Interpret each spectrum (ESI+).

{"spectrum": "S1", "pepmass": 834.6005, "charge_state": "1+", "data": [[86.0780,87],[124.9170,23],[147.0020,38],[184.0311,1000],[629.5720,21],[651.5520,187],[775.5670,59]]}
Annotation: Likely the lipid PC 40:6 (C48H84NO8P, [M+H]+). A better scan would help confirm this. Retention time: 36.3 min.

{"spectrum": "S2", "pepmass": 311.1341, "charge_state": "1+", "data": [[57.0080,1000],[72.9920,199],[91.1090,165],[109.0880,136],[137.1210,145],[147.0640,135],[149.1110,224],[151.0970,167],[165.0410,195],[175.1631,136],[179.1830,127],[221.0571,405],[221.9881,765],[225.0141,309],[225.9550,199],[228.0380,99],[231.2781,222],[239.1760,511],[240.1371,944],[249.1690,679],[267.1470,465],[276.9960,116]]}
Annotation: Likely siloxane background ion. A better scan would help confirm this. Retention time: 36.3 min.

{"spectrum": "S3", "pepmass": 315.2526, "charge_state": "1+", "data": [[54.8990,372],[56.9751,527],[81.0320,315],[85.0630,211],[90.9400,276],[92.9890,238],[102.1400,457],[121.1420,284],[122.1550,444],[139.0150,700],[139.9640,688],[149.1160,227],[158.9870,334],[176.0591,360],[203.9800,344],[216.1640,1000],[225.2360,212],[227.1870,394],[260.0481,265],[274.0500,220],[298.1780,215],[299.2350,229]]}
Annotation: Ion formula C18H35O4+; adduct and structure open. A better scan would help confirm this. Some main peaks are unassigned, so the spectrum may be mixed. Retention time: 36.3 min.

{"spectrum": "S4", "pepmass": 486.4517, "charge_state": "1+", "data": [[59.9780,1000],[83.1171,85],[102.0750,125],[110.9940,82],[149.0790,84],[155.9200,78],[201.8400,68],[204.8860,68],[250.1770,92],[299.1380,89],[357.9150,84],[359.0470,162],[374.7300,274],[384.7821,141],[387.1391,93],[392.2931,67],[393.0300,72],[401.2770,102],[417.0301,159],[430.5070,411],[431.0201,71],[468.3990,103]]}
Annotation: Best ion formula, uncertain: C29H60NO4+. Some main peaks are unassigned, so the spectrum may be mixed. Retention time: 36.3 min.

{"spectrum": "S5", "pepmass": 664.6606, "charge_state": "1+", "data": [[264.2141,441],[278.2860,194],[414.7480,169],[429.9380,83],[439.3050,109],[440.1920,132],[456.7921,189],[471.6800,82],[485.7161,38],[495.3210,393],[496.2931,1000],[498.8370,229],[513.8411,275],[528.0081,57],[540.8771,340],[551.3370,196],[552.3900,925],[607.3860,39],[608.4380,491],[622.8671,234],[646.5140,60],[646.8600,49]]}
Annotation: Ion formula C43H86NO3+; adduct and structure open. A better scan would help confirm this. Some main peaks are unassigned, so the spectrum may be mixed. Retention time: 36.3 min.

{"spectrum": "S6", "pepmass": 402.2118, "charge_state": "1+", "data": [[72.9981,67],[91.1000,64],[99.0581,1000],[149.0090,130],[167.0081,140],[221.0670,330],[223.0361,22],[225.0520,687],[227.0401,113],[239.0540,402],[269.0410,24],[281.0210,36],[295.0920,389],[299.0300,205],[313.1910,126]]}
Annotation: Likely siloxane background ion. A better scan would help confirm this. Retention time: 36.3 min.

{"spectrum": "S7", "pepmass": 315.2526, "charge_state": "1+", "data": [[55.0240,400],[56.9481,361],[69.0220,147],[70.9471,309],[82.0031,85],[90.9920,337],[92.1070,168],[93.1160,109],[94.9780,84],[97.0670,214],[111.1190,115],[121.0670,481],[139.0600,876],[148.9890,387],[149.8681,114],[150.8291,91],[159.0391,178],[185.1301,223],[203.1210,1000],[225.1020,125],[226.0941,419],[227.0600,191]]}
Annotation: Best ion formula, uncertain: C18H35O4+. A better scan would help confirm this. Some main peaks are unassigned, so the spectrum may be mixed. Retention time: 36.3 min.

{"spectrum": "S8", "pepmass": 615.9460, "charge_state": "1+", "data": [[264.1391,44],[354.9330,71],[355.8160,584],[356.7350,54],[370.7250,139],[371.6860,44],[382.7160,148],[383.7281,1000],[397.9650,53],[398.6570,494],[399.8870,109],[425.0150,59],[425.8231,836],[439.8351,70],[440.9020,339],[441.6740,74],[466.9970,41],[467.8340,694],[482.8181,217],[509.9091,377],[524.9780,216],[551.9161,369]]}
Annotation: Likely inorganic or metal-containing ion. Retention time: 36.3 min.

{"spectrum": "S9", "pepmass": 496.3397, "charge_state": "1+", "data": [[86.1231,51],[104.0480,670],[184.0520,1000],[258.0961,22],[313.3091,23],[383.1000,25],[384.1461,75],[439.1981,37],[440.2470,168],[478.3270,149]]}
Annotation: Best ion formula, uncertain: C24H51NO7P+. Retention time: 36.3 min.
Peak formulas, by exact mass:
- 478.3270 C24H49NO6P+

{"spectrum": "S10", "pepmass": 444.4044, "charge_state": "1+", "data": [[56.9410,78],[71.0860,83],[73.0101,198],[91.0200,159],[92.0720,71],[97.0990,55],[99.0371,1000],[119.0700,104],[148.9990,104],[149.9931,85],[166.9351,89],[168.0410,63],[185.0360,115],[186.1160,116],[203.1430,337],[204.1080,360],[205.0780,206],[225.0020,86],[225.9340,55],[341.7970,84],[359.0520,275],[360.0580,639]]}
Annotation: Best ion formula, uncertain: C26H54NO4+. Some main peaks are unassigned, so the spectrum may be mixed. Retention time: 36.3 min.

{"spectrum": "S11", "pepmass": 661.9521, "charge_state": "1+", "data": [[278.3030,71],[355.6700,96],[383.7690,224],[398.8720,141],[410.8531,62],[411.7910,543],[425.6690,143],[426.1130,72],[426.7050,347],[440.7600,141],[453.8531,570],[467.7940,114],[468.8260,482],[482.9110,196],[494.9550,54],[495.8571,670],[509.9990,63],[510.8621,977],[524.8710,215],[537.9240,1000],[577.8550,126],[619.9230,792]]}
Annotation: Likely inorganic or metal-containing ion. Retention time: 36.3 min.

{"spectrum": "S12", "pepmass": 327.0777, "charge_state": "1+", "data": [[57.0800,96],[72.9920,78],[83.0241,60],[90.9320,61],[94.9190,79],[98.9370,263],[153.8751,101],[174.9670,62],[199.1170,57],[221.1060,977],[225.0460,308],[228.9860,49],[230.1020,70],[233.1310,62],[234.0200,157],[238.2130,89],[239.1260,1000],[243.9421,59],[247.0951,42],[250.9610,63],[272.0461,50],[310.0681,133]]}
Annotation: Formula: undetermined. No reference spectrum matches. Retention time: 36.3 min.

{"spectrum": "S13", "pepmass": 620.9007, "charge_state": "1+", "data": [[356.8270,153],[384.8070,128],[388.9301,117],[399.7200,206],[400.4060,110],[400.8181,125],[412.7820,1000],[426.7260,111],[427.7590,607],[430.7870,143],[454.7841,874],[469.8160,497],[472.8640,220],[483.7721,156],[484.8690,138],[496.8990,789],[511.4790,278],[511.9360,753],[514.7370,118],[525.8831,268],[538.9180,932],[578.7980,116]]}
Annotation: Likely inorganic or metal-containing ion. Retention time: 36.3 min.

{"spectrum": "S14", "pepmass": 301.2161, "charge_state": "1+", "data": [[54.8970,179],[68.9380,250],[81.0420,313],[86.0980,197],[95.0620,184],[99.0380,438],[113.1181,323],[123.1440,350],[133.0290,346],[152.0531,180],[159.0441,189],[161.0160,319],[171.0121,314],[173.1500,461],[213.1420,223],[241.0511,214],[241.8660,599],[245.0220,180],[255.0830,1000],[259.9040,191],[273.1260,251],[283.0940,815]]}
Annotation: Formula: undetermined. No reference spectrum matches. Retention time: 36.3 min.

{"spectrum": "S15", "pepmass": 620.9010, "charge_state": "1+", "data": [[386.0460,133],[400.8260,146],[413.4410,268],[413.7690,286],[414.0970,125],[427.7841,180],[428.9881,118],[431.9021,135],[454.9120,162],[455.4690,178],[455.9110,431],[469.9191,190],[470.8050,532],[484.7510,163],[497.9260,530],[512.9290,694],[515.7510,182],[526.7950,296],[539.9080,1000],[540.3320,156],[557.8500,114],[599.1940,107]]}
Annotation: Likely inorganic or metal-containing ion. Retention time: 36.3 min.

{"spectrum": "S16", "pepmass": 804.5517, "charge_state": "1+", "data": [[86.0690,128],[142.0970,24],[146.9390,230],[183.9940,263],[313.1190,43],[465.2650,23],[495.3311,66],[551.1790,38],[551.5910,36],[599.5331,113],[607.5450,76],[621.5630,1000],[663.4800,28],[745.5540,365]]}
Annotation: Likely formula C44H80NO8P ([M+Na]+, ion C44H80NNaO8P+). Likely class: Glycerophospholipids. A better scan would help confirm this. Retention time: 36.3 min.
Peak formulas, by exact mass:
- 607.5450 C42H71O2+

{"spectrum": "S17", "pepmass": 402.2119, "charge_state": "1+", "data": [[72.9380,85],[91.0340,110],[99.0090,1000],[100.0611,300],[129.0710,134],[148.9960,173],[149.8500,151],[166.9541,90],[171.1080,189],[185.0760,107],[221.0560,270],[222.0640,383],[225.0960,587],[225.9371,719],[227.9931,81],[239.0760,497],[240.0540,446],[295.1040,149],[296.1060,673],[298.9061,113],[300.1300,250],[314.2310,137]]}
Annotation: Likely siloxane background ion. A better scan would help confirm this. Retention time: 36.3 min.

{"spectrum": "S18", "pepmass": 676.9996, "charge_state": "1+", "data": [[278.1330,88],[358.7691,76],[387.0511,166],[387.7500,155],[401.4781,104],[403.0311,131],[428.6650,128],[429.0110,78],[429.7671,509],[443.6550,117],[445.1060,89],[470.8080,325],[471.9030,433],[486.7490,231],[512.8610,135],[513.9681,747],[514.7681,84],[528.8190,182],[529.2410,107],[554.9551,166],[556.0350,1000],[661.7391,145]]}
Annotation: Likely inorganic or metal-containing ion. A better scan would help confirm this. Retention time: 36.3 min.

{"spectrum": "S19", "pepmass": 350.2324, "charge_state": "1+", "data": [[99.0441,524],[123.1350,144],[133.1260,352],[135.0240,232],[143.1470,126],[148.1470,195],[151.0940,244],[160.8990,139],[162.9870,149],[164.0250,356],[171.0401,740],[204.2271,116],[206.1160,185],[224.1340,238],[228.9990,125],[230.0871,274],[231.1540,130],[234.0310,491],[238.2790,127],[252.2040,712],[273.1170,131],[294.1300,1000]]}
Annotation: Best ion formula, uncertain: C20H32NO4+. Some main peaks are unassigned, so the spectrum may be mixed. Retention time: 36.3 min.

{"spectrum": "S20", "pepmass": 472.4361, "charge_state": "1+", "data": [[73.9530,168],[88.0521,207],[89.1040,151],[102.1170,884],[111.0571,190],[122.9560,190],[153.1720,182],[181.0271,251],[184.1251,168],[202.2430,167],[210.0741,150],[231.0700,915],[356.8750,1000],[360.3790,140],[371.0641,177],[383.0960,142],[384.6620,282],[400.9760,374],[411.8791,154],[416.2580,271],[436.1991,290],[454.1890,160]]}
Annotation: Best ion formula, uncertain: C28H58NO4+. Some main peaks are unassigned, so the spectrum may be mixed. Retention time: 36.3 min.

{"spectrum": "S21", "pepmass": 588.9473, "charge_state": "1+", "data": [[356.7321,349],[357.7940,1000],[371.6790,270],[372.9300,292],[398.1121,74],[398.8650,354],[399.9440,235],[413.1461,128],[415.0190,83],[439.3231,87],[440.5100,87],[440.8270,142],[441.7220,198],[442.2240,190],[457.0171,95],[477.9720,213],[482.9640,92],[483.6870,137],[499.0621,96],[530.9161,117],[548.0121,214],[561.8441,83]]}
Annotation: Likely inorganic or metal-containing ion. Retention time: 36.3 min.

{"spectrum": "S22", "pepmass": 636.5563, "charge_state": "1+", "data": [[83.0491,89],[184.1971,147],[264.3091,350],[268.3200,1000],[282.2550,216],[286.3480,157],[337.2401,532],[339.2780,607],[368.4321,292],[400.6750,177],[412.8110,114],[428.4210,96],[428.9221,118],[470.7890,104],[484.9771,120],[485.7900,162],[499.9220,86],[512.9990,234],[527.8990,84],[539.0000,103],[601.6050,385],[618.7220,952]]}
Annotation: Best ion formula, uncertain: C39H74NO5+. A better scan would help confirm this. Some main peaks are unassigned, so the spectrum may be mixed. Retention time: 36.3 min.

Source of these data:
Organism: Homo sapiens
Acquired on: Orbitrap Eclipse
Study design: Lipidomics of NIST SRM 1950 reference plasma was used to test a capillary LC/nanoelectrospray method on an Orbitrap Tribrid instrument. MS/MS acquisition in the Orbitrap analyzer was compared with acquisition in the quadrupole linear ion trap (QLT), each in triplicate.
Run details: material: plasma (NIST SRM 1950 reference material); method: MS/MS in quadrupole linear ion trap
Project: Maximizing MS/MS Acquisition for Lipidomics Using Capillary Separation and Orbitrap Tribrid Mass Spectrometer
